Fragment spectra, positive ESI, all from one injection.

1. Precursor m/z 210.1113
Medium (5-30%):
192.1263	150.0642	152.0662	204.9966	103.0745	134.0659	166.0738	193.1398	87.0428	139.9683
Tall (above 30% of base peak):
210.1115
Composition C11H16NO3+; not identified further. This scan alone may not settle the call. Eluted at 2.3 min.

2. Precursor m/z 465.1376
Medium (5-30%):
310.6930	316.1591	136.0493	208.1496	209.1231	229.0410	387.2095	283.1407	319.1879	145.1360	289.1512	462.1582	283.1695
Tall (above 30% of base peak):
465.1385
Tentative composition C20H26NaO11+. This scan alone may not settle the call. Eluted at 2.3 min.

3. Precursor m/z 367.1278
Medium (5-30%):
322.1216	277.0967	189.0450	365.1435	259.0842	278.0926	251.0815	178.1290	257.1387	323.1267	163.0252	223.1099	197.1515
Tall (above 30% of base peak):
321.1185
Tentative composition C20H19N2O5+. This scan alone may not settle the call. Eluted at 2.3 min.

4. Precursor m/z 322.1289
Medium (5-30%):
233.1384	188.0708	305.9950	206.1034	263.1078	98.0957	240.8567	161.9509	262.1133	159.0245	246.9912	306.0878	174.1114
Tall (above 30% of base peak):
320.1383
Composition C17H16N5O2+; not identified further. This scan alone may not settle the call. Eluted at 2.3 min.

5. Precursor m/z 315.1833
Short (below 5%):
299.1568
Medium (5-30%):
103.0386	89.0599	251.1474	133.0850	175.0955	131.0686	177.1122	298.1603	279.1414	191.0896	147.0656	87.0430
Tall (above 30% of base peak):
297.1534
Likely magnesium adduct ion: MgC15H31O3S+. Eluted at 2.3 min.

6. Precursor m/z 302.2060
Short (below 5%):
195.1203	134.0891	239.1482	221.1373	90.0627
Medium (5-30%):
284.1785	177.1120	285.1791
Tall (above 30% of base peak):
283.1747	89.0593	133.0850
Likely magnesium adduct ion: MgC16H31O2Na+. Eluted at 2.4 min.

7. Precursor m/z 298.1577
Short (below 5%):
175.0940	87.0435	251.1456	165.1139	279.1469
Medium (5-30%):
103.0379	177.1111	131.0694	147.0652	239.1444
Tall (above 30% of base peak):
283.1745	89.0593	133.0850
Low-mass fragments fit 89.0593 C4H9O2+. Commonly read as 89.0593 (polyethylene glycol unit), though other structures fit. Eluted at 2.4 min.

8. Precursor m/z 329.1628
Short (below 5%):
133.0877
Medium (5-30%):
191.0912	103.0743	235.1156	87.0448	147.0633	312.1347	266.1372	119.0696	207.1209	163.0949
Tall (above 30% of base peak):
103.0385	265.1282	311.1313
Low-mass fragments fit 119.0696 C5H11O3+, 103.0385 C4H7O3+, 87.0448 C4H7O2+. Eluted at 2.4 min.

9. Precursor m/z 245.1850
Short (below 5%):
146.1607	185.9586	229.0697
Medium (5-30%):
221.0594	172.0078	95.0800	185.1116	83.0839	226.1284	162.9124
Tall (above 30% of base peak):
86.0961 [C5H12N+ (C7H13NO3 lost)]	245.1838 [C12H25N2O3+ precursor]
Tentatively Leucylleucine, CC(C)CC(N)C(=O)NC(CC(C)C)C(=O)O or a related isomer (C12H24N2O3, [M+H]+). Class: Carboxylic acids and derivatives. This scan alone may not settle the call. Eluted at 2.4 min.
Ranked candidates for C12H24N2O3 [M+H]+: Leucylleucine, CC(C)CC(N)C(=O)NC(CC(C)C)C(=O)O: 26%; H-Leu-Ile-OH, CCC(C)C(NC(=O)C(N)CC(C)C)C(=O)O: 12%; 2-[[(2S)-2-amino-4-methylpentanoyl]amino]hexanoic acid, CCCCC(NC(=O)C(N)CC(C)C)C(=O)O: 7%; H-Ile-Leu-OH, CCC(C)C(N)C(=O)NC(CC(C)C)C(=O)O: 6%; not listed: 49%

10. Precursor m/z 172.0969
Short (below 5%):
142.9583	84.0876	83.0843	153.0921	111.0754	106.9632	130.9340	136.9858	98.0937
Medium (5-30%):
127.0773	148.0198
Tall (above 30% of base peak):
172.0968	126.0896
Composition C8H14NO3+; not identified further. This scan alone may not settle the call. Eluted at 2.4 min.

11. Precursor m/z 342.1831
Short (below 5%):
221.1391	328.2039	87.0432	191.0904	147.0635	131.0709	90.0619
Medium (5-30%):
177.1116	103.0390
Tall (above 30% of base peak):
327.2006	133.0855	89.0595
Likely magnesium adduct ion: MgC18H28N3S+. Eluted at 2.5 min.

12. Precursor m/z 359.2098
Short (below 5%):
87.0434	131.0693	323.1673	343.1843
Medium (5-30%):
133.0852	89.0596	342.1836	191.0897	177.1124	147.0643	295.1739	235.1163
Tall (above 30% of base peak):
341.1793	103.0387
Likely magnesium adduct ion: MgC17H35O4S+. Eluted at 2.5 min.

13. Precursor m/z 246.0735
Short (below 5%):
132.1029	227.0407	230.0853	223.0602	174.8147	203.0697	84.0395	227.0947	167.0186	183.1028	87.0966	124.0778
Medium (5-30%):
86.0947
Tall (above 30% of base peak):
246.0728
Tentative composition C11H13NNaO4+. Another ion of the same compound would help confirm this. Eluted at 2.6 min.

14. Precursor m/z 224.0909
Short (below 5%):
182.0852	81.0704 [C6H9+ (C5H5NO4 lost)]	136.0709	190.9611	181.0815	207.0354	128.0480	101.0615	117.0862
Medium (5-30%):
122.0607 [C7H8NO+ (C4H6O3 lost)]	165.0736	146.0562	123.0658
Tall (above 30% of base peak):
164.0697 [C9H10NO2+ (C2H4O2 lost)]
Ion C11H14NO4+, likely [M+H]+ of C11H13NO4; structure open. Class: Phenylpropanoic acids. This scan alone may not settle the call. Eluted at 2.6 min.
Ranked candidates for C11H13NO4 [M+H]+: 3-(3-acetamido-4-hydroxyphenyl)propanoic acid, CC(=O)Nc1cc(CCC(=O)O)ccc1O: 24%; not listed: 76%

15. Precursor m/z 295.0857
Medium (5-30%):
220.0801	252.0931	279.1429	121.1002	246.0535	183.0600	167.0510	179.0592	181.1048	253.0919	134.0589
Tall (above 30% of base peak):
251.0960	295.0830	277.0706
Losses from the precursor: CO2 to 251.0960. Eluted at 2.6 min.

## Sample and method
Organism or sample type: Homo sapiens
Acquired on: maXis impact HD
Material: stool (fecal swab)
Method: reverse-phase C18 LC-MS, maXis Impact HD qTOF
Extract: 90% ethanol-water
Project: American Gut Phase 1 - Metabolomics
MassIVE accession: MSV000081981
